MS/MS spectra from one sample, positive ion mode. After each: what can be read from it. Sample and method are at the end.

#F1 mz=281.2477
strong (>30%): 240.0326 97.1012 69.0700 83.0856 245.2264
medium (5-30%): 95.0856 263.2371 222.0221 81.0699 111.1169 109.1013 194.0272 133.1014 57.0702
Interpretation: Assigned ions: 245.2264 C18H29+, 97.1012 C7H13+, 83.0856 C6H11+, 69.0700 C5H9+. Ion formula C18H33O2+; adduct and structure open. Retention 127 s.

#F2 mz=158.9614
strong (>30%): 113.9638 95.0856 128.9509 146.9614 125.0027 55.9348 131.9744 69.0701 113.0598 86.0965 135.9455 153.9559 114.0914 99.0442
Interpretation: Reads as iron adduct ion (FeC3H5NO3+). Retention 129 s.

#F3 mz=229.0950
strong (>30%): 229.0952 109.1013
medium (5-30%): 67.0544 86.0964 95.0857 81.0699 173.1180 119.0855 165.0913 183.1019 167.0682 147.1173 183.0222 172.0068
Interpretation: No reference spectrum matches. Formula: undetermined. Low-mass fragments fit 165.0913 C10H13O2+, 119.0855 C9H11+, 109.1013 C8H13+, 95.0857 C7H11+, 86.0964 C5H12N+, 81.0699 C6H9+, 67.0544 C5H7+. Retention 129 s.

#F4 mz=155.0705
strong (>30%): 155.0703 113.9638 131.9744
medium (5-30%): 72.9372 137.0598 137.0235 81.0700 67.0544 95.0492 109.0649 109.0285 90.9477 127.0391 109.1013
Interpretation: Likely formula C8H10O3 ([M+H]+, ion C8H11O3+). Retention 129 s.

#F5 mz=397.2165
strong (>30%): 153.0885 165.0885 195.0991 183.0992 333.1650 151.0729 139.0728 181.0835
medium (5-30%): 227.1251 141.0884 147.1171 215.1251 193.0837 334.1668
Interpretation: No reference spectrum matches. Formula: undetermined. Low-mass fragments fit 147.1171 C11H15+. Retention 130 s.

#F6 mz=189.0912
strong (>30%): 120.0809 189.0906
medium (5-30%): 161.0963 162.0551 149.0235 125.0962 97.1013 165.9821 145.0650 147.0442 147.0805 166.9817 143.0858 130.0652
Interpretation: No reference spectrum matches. Formula: undetermined. Mass differences fit CO to 161.0963, C2H2O to 147.0805, C3H6 to 147.0442, CH2O2 to 143.0858. Low-mass fragments fit 143.0858 C11H11+, 130.0652 C9H8N+, 125.0962 C8H13O+, 120.0809 C8H10N+. Retention 131 s.

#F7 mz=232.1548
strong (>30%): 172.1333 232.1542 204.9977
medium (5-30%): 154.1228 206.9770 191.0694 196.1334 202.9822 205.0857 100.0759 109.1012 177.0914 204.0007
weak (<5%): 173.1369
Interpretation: Fragment formulas: 172.1333 C9H18NO2+, 154.1228 C9H16NO+. Ion formula probably C11H22NO4+. Retention 132 s.

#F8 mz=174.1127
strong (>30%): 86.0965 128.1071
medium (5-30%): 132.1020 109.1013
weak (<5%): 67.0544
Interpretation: Main product ions: 132.1020 C6H14NO2+, 128.1071 C7H14NO+, 86.0965 C5H12N+. [M+H]+ of C8H15NO3; a weak lead is N-acetyl-l-leucine, CC(=O)NC(CC(C)C)C(=O)O or something close to it. Likely class: Carboxylic acids and derivatives. Retention 133 s.
Ranked candidates for C8H15NO3 [M+H]+: N-acetyl-l-leucine, CC(=O)NC(CC(C)C)C(=O)O 0.64; N-Acetyl-allo-isoleucine, CCC(C)C(NC(C)=O)C(=O)O 0.06; N-acetyl-d-norleucine, CCCCC(NC(C)=O)C(=O)O 0.06; not listed 0.24

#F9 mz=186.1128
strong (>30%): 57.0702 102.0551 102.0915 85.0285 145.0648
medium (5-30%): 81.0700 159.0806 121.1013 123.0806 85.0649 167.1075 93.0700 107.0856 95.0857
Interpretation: Assigned ions: 102.0551 C4H8NO2+, 57.0702 C4H9+. Likely formula C9H15NO3 ([M+H]+, ion C9H16NO3+). Retention 133 s.
Ranked candidates for C9H15NO3 [M+H]+: CC(=O)CC(=O)NC(=O)CC(C)C (in silico) 0.07; 2-methyl-N-(3-oxobutanoyl)butanamide, CCC(C)C(=O)NC(=O)CC(C)=O 0.06; N-(3-oxobutanoyl)pentanamide, CCCCC(=O)NC(=O)CC(C)=O 0.04; not listed 0.83

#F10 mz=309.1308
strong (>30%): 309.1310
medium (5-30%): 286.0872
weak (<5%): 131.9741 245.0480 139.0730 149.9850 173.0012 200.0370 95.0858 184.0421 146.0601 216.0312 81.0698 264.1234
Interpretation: Ion formula C14H22NaO6+; adduct and structure open. A better scan would help confirm this. Retention 135 s.

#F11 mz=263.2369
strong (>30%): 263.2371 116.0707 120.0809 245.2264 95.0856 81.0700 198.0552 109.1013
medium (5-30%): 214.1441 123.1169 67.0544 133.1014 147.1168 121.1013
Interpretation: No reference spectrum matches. Formula: undetermined. Mass differences fit H2O to 245.2264. Low-mass fragments fit 147.1168 C11H15+, 109.1013 C8H13+, 95.0856 C7H11+, 81.0700 C6H9+, 67.0544 C5H7+. Retention 135 s.

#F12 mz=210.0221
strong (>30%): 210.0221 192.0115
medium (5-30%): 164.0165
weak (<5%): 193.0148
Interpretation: Likely formula C9H7NO3S ([M+H]+, ion C9H8NO3S+). A better scan would help confirm this. Retention 136 s.

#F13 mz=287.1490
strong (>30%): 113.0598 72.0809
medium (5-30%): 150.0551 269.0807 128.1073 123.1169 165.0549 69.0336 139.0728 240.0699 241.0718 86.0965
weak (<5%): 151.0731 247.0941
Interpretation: Fragment formulas: 113.0598 C6H9O2+, 69.0336 C4H5O+. Tentatively C=C(C)C(=O)OCCOCCOCCOC(=O)C(=C)C (C14H22O6, [M+H]+). Retention 137 s.
Ranked candidates for C14H22O6 [M+H]+: C=C(C)C(=O)OCCOCCOCCOC(=O)C(=C)C 0.60; not listed 0.40

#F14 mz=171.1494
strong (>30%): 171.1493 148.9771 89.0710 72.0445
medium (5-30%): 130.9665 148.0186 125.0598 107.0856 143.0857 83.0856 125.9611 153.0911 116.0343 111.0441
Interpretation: Main product ions: 107.0856 C8H11+, 89.0710 C3H9N2O+, 83.0856 C6H11+, 72.0445 C3H6NO+. Ion formula probably C9H19N2O+. Retention 138 s.

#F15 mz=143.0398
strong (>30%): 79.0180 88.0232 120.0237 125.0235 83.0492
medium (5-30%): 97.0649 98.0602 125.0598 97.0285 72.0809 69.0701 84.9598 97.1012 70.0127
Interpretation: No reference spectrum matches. Formula: undetermined. Low-mass fragments fit 98.0602 C5H8NO+, 97.0649 C6H9O+, 83.0492 C5H7O+, 69.0701 C5H9+. Retention 138 s.

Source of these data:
Sample origin: Alternaria
Acquired on: Q Exactive
Method: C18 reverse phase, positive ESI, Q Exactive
Time: 3 weeks
Material: fungal culture extract
Extract: ethyl acetate
Project: Chemical and Genetic Fungal Diversity
MassIVE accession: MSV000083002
